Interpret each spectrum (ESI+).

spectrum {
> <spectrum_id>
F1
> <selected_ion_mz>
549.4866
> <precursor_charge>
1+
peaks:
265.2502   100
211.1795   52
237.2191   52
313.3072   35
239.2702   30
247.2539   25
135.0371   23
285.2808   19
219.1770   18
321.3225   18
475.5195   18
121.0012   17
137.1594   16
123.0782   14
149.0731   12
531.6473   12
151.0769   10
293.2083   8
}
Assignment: Ion formula C35H65O4+; adduct and structure open. This scan alone may not settle the call. RT 69.6 min.

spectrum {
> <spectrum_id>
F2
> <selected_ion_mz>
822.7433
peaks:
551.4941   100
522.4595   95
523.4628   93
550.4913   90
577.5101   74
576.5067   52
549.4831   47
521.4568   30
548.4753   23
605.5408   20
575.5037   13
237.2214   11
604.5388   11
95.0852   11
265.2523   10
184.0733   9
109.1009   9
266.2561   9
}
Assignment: Tentative composition C51H98NO6+. The selected precursor is its M+2 isotope peak. RT 69.6 min.

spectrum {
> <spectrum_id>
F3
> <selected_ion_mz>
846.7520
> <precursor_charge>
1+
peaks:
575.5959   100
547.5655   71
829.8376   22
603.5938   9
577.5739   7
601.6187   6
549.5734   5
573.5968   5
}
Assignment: Tentative composition C53H100NO6+. This scan alone may not settle the call. RT 69.6 min.

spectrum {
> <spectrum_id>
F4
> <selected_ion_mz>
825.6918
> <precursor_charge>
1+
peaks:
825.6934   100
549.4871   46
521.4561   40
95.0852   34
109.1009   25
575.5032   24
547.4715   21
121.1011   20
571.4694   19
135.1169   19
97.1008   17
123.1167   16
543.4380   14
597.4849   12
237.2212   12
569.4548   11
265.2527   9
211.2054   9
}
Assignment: Ion C51H94NaO6+, likely [M+Na]+ of C51H94O6; structure open. (p = 0.89). RT 69.7 min.
Annotated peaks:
- 95.0852 C7H11+
- 97.1008 C7H13+
- 109.1009 C8H13+
- 121.1011 C9H13+
- 123.1167 C9H15+
- 135.1169 C10H15+
- 211.2054 C14H27O+
- 237.2212 C16H29O+
- 265.2527 C18H33O+
- 521.4561 C33H61O4+
- 569.4548 C35H62NaO4+
- 575.5032 C37H67O4+
- 597.4849 C37H66NaO4+
- 825.6934 C51H94NaO6+ (precursor)

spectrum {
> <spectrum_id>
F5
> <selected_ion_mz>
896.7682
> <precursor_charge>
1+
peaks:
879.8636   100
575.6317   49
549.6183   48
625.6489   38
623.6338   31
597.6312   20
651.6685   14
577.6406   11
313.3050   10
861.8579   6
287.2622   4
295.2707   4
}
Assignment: Tentative composition C57H102NO6+. RT 69.7 min.

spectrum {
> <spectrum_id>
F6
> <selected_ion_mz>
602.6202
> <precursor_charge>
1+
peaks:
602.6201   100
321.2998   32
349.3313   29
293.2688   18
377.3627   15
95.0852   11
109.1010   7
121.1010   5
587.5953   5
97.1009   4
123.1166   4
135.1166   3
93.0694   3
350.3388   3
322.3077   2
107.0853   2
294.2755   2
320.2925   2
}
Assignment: By mass alone: 135.1166 C10H15+, 123.1166 C9H15+, 121.1010 C9H13+, 109.1010 C8H13+, 107.0853 C8H11+, 97.1009 C7H13+, 95.0852 C7H11+, 93.0694 C7H9+. No formula scored well. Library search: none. RT 69.8 min.

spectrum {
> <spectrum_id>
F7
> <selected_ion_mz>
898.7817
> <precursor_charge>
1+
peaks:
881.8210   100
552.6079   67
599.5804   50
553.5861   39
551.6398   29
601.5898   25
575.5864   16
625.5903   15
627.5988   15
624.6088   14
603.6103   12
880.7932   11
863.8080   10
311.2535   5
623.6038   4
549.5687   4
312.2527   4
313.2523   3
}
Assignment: Tentative composition C57H104NO6+. RT 70.1 min.

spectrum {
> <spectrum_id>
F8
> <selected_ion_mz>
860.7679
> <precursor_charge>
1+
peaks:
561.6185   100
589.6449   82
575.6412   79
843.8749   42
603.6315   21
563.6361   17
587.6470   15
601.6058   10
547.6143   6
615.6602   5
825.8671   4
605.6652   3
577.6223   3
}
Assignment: Ion formula C54H102NO6+; adduct and structure open. This scan alone may not settle the call. RT 70.2 min.

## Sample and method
Species: Homo sapiens
Instrument: LTQ Orbitrap Velos
Preparation in this study: MPLEx chloroform/methanol extraction; lipid (organic) phase dried and analysed by LC-MS/MS in positive mode on an LTQ Orbitrap Velos.
Study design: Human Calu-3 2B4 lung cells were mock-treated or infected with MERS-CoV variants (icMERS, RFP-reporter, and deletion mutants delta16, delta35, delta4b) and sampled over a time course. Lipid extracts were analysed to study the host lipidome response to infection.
Run details: time: 18 hours; material: Calu-3 2B4 cells; method: lipidomics, positive mode; treatment: mock infection
Project: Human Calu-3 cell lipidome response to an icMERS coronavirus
